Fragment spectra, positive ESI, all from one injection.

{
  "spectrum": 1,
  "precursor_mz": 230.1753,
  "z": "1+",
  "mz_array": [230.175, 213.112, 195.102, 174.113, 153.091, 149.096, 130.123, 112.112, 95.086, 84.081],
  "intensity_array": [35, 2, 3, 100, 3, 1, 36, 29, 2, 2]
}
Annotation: Likely Icaridin, CCC(C)OC(=O)N1CCCCC1CCO (C12H23NO3, [M+H]+). Class: Piperidines. RT = 4.5 min.
Annotated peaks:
- 230.175: precursor
- 174.113: C8H16NO3+ (*OC(=O)N1CCCCC1CCO)
- 130.123: C7H16NO+ (*N1CCCCC1CCO)
- 112.112: C7H14N+
Chance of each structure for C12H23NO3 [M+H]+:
- Icaridin, CCC(C)OC(=O)N1CCCCC1CCO, p=0.81
- other, p=0.19

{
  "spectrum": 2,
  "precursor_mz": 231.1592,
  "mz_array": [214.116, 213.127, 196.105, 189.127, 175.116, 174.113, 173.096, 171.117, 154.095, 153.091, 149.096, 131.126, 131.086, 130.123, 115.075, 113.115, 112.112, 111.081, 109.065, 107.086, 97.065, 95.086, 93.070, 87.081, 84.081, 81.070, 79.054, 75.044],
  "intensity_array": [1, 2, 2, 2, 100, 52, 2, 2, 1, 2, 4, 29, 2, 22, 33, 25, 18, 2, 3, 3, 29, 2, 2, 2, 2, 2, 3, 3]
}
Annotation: Ion formula C12H23O4+; adduct and structure open. This scan alone may not settle the call. Some main peaks are unassigned, so the spectrum may be mixed. RT = 4.5 min

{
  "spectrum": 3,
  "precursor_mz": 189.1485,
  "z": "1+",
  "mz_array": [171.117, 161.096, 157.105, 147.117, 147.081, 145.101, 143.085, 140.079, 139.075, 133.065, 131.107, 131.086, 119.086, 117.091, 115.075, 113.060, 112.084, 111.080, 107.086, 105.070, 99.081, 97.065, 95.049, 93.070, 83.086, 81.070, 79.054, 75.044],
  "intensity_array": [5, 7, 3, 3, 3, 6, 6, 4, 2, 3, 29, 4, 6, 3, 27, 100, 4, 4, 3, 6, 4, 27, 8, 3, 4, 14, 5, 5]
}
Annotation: C10H21O3+; most likely C10H20O3 as [M+H]+. No structure assigned. RT = 4.6 min

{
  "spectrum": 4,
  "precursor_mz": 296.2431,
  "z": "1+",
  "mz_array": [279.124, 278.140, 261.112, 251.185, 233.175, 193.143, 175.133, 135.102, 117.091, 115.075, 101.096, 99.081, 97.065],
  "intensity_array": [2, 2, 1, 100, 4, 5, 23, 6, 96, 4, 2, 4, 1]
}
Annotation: [M+NH4]+ of C14H30O5; best candidate, uncertain: CCOCC(C)OCC(C)OCC(C)OCC(C)O. Class: Organooxygen compounds. RT = 4.6 min.
Annotated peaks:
- 251.185: C12H27O5+
- 193.143: C9H21O4+
- 135.102: C6H15O3+
- 117.091: C6H13O2+
- 115.075: C6H11O2+
- 99.081: C6H11O+
Chance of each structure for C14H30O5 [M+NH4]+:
- CCOCC(C)OCC(C)OCC(C)OCC(C)O, p=0.62
- 2-[2-[2-(2-ethoxypropoxy)propoxy]propoxy]propan-1-ol, CCOC(C)COC(C)COC(C)COC(C)CO, p=0.06
- other, p=0.32

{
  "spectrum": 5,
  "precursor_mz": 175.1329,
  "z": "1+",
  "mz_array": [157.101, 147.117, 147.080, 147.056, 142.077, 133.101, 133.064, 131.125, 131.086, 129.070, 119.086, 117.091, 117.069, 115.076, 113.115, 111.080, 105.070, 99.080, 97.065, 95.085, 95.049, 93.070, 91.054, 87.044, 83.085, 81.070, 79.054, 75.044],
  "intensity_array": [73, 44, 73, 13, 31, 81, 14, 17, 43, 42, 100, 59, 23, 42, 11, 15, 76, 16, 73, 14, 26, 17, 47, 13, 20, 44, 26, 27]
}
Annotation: C9H19O3+; most likely C9H18O3 as [M+H]+. No structure assigned. RT = 4.7 min

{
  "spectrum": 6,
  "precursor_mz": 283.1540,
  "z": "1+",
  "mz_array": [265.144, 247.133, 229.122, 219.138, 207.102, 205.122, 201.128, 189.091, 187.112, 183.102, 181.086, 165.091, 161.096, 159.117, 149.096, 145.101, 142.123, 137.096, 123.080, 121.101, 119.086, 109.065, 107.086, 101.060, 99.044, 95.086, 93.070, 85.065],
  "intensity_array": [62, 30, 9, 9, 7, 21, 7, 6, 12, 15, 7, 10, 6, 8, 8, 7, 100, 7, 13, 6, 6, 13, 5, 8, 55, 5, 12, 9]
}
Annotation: C15H23O5+; most likely C15H22O5 as [M+H]+. No structure assigned. RT = 4.7 min.
Annotated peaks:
- 265.144: C15H21O4+
- 247.133: C15H19O3+
- 229.122: C15H17O2+
- 219.138: C14H19O2+
- 207.102: C12H15O3+
- 205.122: C13H17O2+
- 201.128: C14H17O+
- 189.091: C12H13O2+
- 187.112: C13H15O+
- 183.102: C10H15O3+
- 181.086: C10H13O3+
- 165.091: C10H13O2+
- 161.096: C11H13O+
- 159.117: C12H15+
- 149.096: C10H13O+
- 145.101: C11H13+
- 137.096: C9H13O+
- 123.080: C8H11O+
- 119.086: C9H11+
- 109.065: C7H9O+
- 107.086: C8H11+
- 101.060: C5H9O2+
- 99.044: C5H7O2+
- 95.086: C7H11+
- 93.070: C7H9+
- 85.065: C5H9O+
Chance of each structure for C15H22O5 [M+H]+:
- artemisinin, CC1CCC2C(C)C(=O)OC3OC4(C)CCC1C32OO4, p=0.23
- CCC1C(=O)OC2OC3(C)CCC4CCCC1C42OO3, p=0.07
- CC1COC2OC3(C)CCC4C(C)C(=O)CC1C24OO3, p=0.06
- CC1CCC2CC(=O)OC3(C)OC4(C)CCC1C23OO4, p=0.06
- CC12CC3OC4CCC(=O)OC4CC3OC1CCCO2, p=0.05
- other, p=0.53

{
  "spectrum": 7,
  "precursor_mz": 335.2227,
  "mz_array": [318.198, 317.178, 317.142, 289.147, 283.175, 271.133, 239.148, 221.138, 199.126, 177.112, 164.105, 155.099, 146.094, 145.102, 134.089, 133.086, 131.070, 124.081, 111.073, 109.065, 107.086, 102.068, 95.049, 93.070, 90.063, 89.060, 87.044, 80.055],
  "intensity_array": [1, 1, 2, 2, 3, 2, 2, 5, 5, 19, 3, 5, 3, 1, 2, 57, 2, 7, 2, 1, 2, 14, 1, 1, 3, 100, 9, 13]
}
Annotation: C20H31O4+; most likely C20H30O4 as [M+H]+. No structure assigned. RT = 4.8 min.
Annotated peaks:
- 87.044: C4H7O2+
Chance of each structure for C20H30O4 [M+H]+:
- Prostaglandin J2, CCCCCC(O)C=CC1C(=O)C=CC1CC=CCCCC(=O)O, p=0.28
- other, p=0.72

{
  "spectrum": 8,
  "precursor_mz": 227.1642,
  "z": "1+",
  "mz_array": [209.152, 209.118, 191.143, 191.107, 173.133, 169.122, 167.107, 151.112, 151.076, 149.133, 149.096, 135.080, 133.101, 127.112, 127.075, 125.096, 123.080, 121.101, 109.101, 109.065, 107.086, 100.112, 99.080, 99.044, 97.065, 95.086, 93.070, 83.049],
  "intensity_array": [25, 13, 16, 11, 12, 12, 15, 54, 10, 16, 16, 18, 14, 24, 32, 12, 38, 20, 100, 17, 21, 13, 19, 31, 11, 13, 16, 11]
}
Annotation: C13H23O3+; most likely C13H22O3 as [M+H]+. No structure assigned. RT = 4.8 min.
Annotated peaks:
- 191.143: C13H19O+
- 173.133: C13H17+
- 169.122: C10H17O2+
- 167.107: C10H15O2+
- 151.112: C10H15O+
- 149.133: C11H17+
- 149.096: C10H13O+
- 133.101: C10H13+
- 127.112: C8H15O+
- 127.075: C7H11O2+
- 125.096: C8H13O+
- 123.080: C8H11O+
- 109.101: C8H13+
- 109.065: C7H9O+
- 107.086: C8H11+
- 99.080: C6H11O+
- 99.044: C5H7O2+
- 97.065: C6H9O+
- 95.086: C7H11+
- 93.070: C7H9+
- 83.049: C5H7O+
Chance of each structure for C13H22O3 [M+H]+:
- 6,6-dimethyl-2,5,10-undecanetrione, CC(=O)CCCC(C)(C)C(=O)CCC(C)=O, p=0.19
- other, p=0.81

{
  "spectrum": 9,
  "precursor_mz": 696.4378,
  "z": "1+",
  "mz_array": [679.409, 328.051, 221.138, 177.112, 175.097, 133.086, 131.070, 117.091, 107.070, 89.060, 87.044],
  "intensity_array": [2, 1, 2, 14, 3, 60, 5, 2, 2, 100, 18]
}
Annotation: Likely HO-PEG15-OH, OCCOCCOCCOCCOCCOCCOCCOCCOCCOCCOCCOCCOCCOCCOCCO (C30H62O16, [M+NH4]+). Class: Organooxygen compounds. RT = 4.9 min.
Annotated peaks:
- 177.112: C8H17O4+ (*CCOCCOCCOCCO)
- 133.086: C6H13O3+ (*CCOCCOCCO)
- 131.070: C6H11O3+
- 89.060: C4H9O2+ (*CCOCCO)
- 87.044: C4H7O2+
Chance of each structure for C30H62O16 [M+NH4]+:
- HO-PEG15-OH, OCCOCCOCCOCCOCCOCCOCCOCCOCCOCCOCCOCCOCCOCCOCCO, p=0.89
- other, p=0.11

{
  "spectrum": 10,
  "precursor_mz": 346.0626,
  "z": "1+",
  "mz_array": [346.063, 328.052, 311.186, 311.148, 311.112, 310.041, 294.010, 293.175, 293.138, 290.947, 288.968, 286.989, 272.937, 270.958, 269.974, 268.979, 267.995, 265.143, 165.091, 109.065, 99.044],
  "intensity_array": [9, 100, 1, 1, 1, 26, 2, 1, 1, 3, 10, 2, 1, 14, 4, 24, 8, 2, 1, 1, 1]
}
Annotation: Precursor loses H2O to 328.052, 2 H2O to 310.041. Tentative formulas, best first: C21H13ClNO2+ (score 0.29, explains 61%). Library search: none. RT = 4.9 min

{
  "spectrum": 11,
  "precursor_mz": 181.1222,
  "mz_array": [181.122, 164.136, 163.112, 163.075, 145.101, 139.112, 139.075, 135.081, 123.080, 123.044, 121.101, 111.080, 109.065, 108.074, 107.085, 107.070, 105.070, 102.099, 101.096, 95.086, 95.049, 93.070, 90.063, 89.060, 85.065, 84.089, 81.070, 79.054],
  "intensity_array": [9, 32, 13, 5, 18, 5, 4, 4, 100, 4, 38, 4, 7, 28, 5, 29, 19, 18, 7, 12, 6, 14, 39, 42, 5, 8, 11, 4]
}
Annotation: C11H17O2+; most likely C11H16O2 as [M+H]+. No structure assigned. RT = 5.0 min.
Annotated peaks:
- 181.122: precursor
- 163.112: C11H15O+
- 145.101: C11H13+
- 139.112: C9H15O+
- 139.075: C8H11O2+
- 123.080: C8H11O+
- 123.044: C7H7O2+
- 111.080: C7H11O+
- 109.065: C7H9O+
- 107.085: C8H11+
- 105.070: C8H9+
- 101.096: C6H13O+
- 95.086: C7H11+
- 95.049: C6H7O+
- 93.070: C7H9+
- 85.065: C5H9O+
- 81.070: C6H9+
- 79.054: C6H7+

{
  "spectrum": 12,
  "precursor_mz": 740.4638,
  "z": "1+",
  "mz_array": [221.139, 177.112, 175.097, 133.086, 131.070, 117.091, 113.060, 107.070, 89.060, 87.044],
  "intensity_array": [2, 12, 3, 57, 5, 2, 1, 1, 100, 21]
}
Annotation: Likely HO-PEG16-OH, OCCOCCOCCOCCOCCOCCOCCOCCOCCOCCOCCOCCOCCOCCOCCOCCO (C32H66O17, [M+NH4]+). Class: Organooxygen compounds. RT = 5.0 min.
Annotated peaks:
- 177.112: C8H17O4+ (*CCOCCOCCOCCO)
- 133.086: C6H13O3+ (*CCOCCOCCO)
- 131.070: C6H11O3+
- 89.060: C4H9O2+ (*CCOCCO)
- 87.044: C4H7O2+
Chance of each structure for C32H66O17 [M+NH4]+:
- HO-PEG16-OH, OCCOCCOCCOCCOCCOCCOCCOCCOCCOCCOCCOCCOCCOCCOCCOCCO, p=0.84
- other, p=0.16

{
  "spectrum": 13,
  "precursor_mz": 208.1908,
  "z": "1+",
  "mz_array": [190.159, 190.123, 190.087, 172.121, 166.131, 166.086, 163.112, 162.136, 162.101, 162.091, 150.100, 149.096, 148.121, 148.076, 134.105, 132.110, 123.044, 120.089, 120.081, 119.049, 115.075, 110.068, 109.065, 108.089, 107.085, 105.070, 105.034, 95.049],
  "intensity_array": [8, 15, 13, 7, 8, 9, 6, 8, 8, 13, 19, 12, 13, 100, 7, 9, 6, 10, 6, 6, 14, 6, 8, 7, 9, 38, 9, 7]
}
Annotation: No formula scored well. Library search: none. RT = 5.0 min

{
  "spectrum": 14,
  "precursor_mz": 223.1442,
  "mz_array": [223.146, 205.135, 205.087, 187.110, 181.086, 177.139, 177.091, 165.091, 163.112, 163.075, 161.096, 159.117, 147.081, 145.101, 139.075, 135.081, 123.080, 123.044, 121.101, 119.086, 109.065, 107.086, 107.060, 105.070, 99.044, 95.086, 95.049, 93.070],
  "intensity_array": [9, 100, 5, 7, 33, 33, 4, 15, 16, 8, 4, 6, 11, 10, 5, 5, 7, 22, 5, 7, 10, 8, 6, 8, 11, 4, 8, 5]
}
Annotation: Ion formula C12H19N2O2+; adduct and structure open. RT = 5.1 min

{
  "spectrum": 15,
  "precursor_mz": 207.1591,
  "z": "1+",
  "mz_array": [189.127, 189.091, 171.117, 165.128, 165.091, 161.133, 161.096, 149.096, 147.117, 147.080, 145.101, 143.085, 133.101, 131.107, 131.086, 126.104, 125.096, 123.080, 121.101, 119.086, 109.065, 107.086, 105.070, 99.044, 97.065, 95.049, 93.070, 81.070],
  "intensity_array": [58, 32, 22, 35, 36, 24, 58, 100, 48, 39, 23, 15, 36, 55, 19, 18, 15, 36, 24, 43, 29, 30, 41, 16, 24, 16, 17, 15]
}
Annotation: C10H23O4+; most likely C10H22O4 as [M+H]+. No structure assigned. RT = 5.1 min

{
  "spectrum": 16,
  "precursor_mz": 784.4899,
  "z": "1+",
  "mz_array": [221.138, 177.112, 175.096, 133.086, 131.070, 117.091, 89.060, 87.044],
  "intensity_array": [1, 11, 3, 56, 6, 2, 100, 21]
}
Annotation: Likely HO-PEG17-OH, OCCOCCOCCOCCOCCOCCOCCOCCOCCOCCOCCOCCOCCOCCOCCOCCOCCO (C34H70O18, [M+NH4]+). Class: Organooxygen compounds. RT = 5.1 min.
Annotated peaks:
- 177.112: C8H17O4+ (*CCOCCOCCOCCO)
- 133.086: C6H13O3+ (*CCOCCOCCO)
- 131.070: C6H11O3+
- 89.060: C4H9O2+ (*CCOCCO)
- 87.044: C4H7O2+
Chance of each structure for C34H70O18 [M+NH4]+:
- HO-PEG17-OH, OCCOCCOCCOCCOCCOCCOCCOCCOCCOCCOCCOCCOCCOCCOCCOCCOCCO, p=0.87
- other, p=0.13

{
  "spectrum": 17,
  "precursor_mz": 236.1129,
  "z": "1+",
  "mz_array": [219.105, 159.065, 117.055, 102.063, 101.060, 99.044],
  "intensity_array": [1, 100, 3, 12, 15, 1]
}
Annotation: Likely triacetin, CC(=O)OCC(COC(C)=O)OC(C)=O (C9H14O6, [M+NH4]+). RT = 5.1 min.
Annotated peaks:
- 159.065: C7H11O4+
- 101.060: C5H9O2+
Chance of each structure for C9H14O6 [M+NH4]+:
- triacetin, CC(=O)OCC(COC(C)=O)OC(C)=O, p=0.73
- 1,1-diacetyloxypropan-2-yl acetate, CC(=O)OC(C)C(OC(C)=O)OC(C)=O, p=0.06
- other, p=0.21

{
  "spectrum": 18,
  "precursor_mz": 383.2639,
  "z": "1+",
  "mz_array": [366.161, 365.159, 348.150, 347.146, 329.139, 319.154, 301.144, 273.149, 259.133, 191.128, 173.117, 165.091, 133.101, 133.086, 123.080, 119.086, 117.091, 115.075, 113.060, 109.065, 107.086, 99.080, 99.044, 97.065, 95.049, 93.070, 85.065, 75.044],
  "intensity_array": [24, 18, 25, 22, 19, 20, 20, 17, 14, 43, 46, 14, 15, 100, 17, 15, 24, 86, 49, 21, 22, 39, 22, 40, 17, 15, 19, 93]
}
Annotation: C18H39O8+; most likely C18H38O8 as [M+H]+. No structure assigned. RT = 5.1 min.
Annotated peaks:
- 191.128: C9H19O4+
- 173.117: C9H17O3+
- 165.091: C10H13O2+
- 133.101: C10H13+
- 133.086: C6H13O3+
- 123.080: C8H11O+
- 119.086: C9H11+
- 117.091: C6H13O2+
- 115.075: C6H11O2+
- 113.060: C6H9O2+
- 109.065: C7H9O+
- 107.086: C8H11+
- 99.080: C6H11O+
- 99.044: C5H7O2+
- 97.065: C6H9O+
- 95.049: C6H7O+
- 93.070: C7H9+
- 85.065: C5H9O+
- 75.044: C3H7O2+

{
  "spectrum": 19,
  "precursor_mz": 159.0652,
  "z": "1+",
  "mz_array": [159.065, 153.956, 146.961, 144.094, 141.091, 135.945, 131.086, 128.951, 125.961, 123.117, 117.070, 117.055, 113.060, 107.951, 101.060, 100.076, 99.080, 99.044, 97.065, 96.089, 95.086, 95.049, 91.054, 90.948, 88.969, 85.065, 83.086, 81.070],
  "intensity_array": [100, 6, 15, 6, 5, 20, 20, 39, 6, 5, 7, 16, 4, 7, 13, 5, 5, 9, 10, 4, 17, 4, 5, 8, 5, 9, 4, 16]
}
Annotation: Tentative composition C7H11O4+. Possibly formed in the source. RT = 5.2 min

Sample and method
Source given for the study: environmental samples
Acquired on: Q Exactive
Study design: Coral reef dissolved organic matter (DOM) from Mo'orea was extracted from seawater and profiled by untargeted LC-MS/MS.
Setting: coral reef, Mo'orea
Method: Q Exactive LC-MS/MS, PPL extract
Material: seawater DOM (PPL extract)
Title: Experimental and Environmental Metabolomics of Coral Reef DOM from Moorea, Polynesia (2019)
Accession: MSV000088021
